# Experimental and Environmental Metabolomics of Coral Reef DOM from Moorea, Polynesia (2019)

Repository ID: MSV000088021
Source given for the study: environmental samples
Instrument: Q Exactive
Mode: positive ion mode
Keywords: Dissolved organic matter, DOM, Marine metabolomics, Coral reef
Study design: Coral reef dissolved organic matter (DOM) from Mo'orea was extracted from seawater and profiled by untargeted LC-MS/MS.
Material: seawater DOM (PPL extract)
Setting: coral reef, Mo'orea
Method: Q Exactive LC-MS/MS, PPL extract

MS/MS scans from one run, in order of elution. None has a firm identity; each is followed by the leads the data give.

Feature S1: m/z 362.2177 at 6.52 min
99.044 35 C5H7O2+
101.060 19 C5H9O2+
111.044 32 C6H7O2+
127.039 41 C6H7O3+
129.055 28 C6H9O3+
145.050 53 C6H9O4+
155.071 58 C8H11O3+
173.081 45 C8H13O4+
199.097 72 C10H15O4+
201.112 72 C10H17O4+
217.107 26 C10H17O5+
291.196 24
344.190 22
345.156 100
Annotation?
Tentative composition C17H32NO7+.

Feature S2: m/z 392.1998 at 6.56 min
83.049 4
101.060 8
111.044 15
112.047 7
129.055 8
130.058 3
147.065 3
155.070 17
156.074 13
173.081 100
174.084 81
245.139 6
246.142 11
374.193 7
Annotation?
Ion C18H31O9+, likely [M+H]+ of C18H30O9; structure open. The selected precursor is its M+1 isotope peak.

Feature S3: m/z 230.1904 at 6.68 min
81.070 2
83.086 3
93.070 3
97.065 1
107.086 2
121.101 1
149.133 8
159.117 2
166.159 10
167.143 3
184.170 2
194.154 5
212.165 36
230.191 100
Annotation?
Small ions: 149.133 C11H17+, 107.086 C8H11+, 93.070 C7H9+, 83.086 C6H11+, 81.070 C6H9+.

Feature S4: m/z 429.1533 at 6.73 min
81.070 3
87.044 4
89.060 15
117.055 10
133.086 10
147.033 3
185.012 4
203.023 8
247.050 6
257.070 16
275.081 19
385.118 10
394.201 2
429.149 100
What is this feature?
Small ions: 133.086 C6H13O3+, 117.055 C5H9O3+, 89.060 C4H9O2+, 87.044 C4H7O2+, 81.070 C6H9+. Possible markers: 133.086 (polyethylene glycol unit), 89.060 (polyethylene glycol unit).

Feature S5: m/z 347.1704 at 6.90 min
83.049 9 C5H7O+
101.060 39 C5H9O2+
107.086 4
111.044 66 C6H7O2+
119.086 3
129.055 77 C6H9O3+
147.065 56 C6H11O4+
183.102 17 C10H15O3+
201.112 100 C10H17O4+
255.176 3
283.170 7
301.180 4
311.166 5
329.175 9
Annotation?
Ion C16H27O8+, likely [M+H]+ of C16H26O8; structure open.
Possible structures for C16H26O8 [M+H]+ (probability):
6-[4-(5-carboxypentanoyloxy)butoxy]-6-oxohexanoic acid, O=C(O)CCCCC(=O)OCCCCOC(=O)CCCCC(=O)O, p=41%
6-[3-(5-carboxypentanoyloxy)butoxy]-6-oxohexanoic acid, CC(CCOC(=O)CCCCC(=O)O)OC(=O)CCCCC(=O)O, p=15%
CC(COC(=O)CCCCC(=O)O)COC(=O)CCCCC(=O)O, p=5%
none of these, p=39%

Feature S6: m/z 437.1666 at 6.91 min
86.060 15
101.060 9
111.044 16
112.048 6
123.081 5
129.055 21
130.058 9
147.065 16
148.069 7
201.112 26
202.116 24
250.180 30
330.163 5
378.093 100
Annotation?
Losses from the precursor: C3H9N to 378.093. Small ions: 147.065 C6H11O4+, 129.055 C6H9O3+, 123.081 C8H11O+, 111.044 C6H7O2+, 101.060 C5H9O2+, 86.060 C4H8NO+.

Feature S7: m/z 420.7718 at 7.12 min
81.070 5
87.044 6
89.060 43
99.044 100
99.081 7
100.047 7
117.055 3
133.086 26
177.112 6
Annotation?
Small ions: 133.086 C6H13O3+, 99.081 C6H11O+, 99.044 C5H7O2+, 89.060 C4H9O2+, 87.044 C4H7O2+, 81.070 C6H9+. Possible markers: 133.086 (polyethylene glycol unit), 89.060 (polyethylene glycol unit).

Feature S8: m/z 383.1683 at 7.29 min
81.070 27 C6H9+
93.070 13 C7H9+
95.049 13 C6H7O+
95.086 13 C7H11+
107.086 12 C8H11+
109.065 30 C7H9O+
121.101 14 C9H13+
123.081 20 C8H11O+
145.101 12 C11H13+
273.185 32
291.196 95
329.170 23
347.182 15
383.168 100 precursor
Which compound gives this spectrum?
Ion C17H28NaO8+, likely [M+Na]+ of C17H28O8; structure open. Class: Carboxylic acids and derivatives. Another ion of the same compound would help confirm this.

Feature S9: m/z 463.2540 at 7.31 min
83.049 6 C5H7O+
89.060 19 C4H9O2+
99.044 9 C5H7O2+
101.060 9 C5H9O2+
111.044 19 C6H7O2+
129.055 12 C6H9O3+
133.086 12 C6H13O3+
145.101 7 C11H13+
147.065 6 C6H11O4+
155.070 41 C8H11O3+
173.081 100 C8H13O4+
191.106 5 C12H15O2+
245.139 52 C12H21O5+
373.186 11 C18H29O8+
Best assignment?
Ion C22H39O10+, likely [M+H]+ of C22H38O10; structure open.

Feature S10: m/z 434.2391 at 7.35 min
89.060 11 C4H9O2+
99.044 32 C5H7O2+
101.060 13 C5H9O2+
111.044 20 C6H7O2+
127.039 14 C6H7O3+
129.055 15 C6H9O3+
145.050 100 C6H9O4+
147.065 10 C6H11O4+
199.097 42 C10H15O4+
201.112 17 C10H17O4+
217.107 23 C10H17O5+
309.133 13
327.144 11
345.155 14 C16H25O8+
Which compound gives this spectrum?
Ion C20H36NO9+, likely [M+NH4]+ of C20H32O9; structure open.

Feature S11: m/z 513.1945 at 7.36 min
81.070 2 C6H9+
87.044 4 C4H7O2+
89.060 14 C4H9O2+
99.044 10 C5H7O2+
133.086 9 C6H13O3+
145.101 3 C11H13+
155.070 4 C8H11O3+
169.047 7 C6H10NaO4+
173.081 6 C8H13O4+
195.063 5 C8H12NaO4+
341.121 37 C14H22NaO8+
367.136 13 C16H24NaO8+
478.270 3
513.194 100 precursor
What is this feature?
Ion C22H34NaO12+, likely [M+Na]+ of C22H34O12; structure open. Class: Carboxylic acids and derivatives.
Possible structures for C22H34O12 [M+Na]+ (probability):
O=C(O)CCCCC(=O)OCCOC(=O)CCCCC(=O)OCCOC(=O)CCCCC(=O)O (in silico), p=13%
none of these, p=87%

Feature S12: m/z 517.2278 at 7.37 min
83.049 8 C5H7O+
101.060 5 C5H9O2+
111.044 17 C6H7O2+
127.076 4
129.055 7 C6H9O3+
155.070 53 C8H11O3+
173.081 100 C8H13O4+
217.107 4 C10H17O5+
345.155 4
517.228 4 precursor
What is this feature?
Ion C24H37O12+, likely [M+H]+ of C24H36O12; structure open. Class: Carboxylic acids and derivatives.
Possible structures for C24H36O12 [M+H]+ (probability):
O=C1CCCCC(=O)OCCOC(=O)CCCCC(=O)OCCOC(=O)CCCCC(=O)OCCO1 (in silico), p=20%
none of these, p=80%

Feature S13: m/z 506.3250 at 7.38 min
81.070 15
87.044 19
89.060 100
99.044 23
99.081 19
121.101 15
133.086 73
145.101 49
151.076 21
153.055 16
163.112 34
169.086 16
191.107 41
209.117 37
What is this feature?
Ranked ion formulas (unconfirmed): C25H49NO7P+ (100% of fragment height). If right, neutral C25H48NO7P, [M+H]+. If C25H49NO7P+: fragments: 209.117 C12H17O3+, 191.107 C12H15O2+, 169.086 C9H13O3+, 163.112 C11H15O+, 153.055 C8H9O3+, 151.076 C9H11O2+, 145.101 C11H13+, 121.101 C9H13+, 99.081 C6H11O+, 99.044 C5H7O2+, 87.044 C4H7O2+, 81.070 C6H9+.

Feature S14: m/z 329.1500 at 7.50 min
83.049 15 C5H7O+
101.060 60 C5H9O2+
111.044 100 C6H7O2+
129.055 86 C6H9O3+
147.065 39 C6H11O4+
183.102 24 C10H15O3+
201.112 78 C10H17O4+
Best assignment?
Tentative composition C18H21N2O4+. Another ion of the same compound would help confirm this.

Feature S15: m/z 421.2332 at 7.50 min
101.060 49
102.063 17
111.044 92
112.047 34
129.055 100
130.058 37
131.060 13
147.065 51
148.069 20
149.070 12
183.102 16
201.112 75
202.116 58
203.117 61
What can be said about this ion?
Ranked ion formulas (unconfirmed): C18H39NaO7P+ (65% of fragment height). If right, neutral C18H39O7P, [M+Na]+. If C18H39NaO7P+: fragment formulas: 201.112 C10H17O4+, 183.102 C10H15O3+, 147.065 C6H11O4+, 129.055 C6H9O3+, 111.044 C6H7O2+, 101.060 C5H9O2+.
